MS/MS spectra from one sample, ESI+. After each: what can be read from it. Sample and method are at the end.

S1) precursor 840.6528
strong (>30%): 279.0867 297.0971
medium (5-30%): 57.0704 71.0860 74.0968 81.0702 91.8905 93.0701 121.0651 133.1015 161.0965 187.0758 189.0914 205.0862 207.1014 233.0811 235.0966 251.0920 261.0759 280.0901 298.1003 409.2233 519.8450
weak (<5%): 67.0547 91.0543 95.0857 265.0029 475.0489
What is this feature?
Low-mass fragments fit 133.1015 C10H13+, 121.0651 C8H9O+, 93.0701 C7H9+, 81.0702 C6H9+, 74.0968 C4H12N+, 71.0860 C5H11+, 57.0704 C4H9+. Retention 7.6 min.

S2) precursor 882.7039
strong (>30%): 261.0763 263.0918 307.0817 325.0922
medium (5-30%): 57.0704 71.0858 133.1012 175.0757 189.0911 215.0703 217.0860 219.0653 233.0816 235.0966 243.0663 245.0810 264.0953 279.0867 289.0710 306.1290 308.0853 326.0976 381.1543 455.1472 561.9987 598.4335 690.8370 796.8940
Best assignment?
Low-mass fragments fit 133.1012 C10H13+, 71.0858 C5H11+, 57.0704 C4H9+. Retention 7.6 min.

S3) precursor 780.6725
strong (>30%): 57.0705 [C4H9+] 71.0859 [C5H11+] 81.0702 [C6H9+] 95.0857 [C7H11+] 109.1014 [C8H13+] 244.1340 [C15H18NO2+] 246.1493 [C15H20NO2+] 290.1389 [C16H20NO4+] 336.1448
medium (5-30%): 67.0547 [C5H7+] 69.0704 [C5H9+] 83.0858 [C6H11+] 85.1014 [C6H13+] 91.8912 93.0701 [C7H9+] 97.1014 [C7H13+] 121.1014 [C9H13+] 123.1169 [C9H15+] 135.1170 [C10H15+] 169.0499 [C8H9O4+] 184.0737 [C9H12O4+•] 218.1542 [C14H20NO+] 316.1193 318.1336 334.1297 392.2094 465.3938 [C29H53O4+] 467.4099 [C29H55O4+]
Which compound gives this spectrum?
Ion formula probably C47H90NO7+. This scan alone may not settle the call. Retention 7.6 min.

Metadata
Instrument: Q Exactive
Sample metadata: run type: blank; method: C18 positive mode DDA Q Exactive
Dataset: Maternal Infant Mouse Antibiotics
Accession: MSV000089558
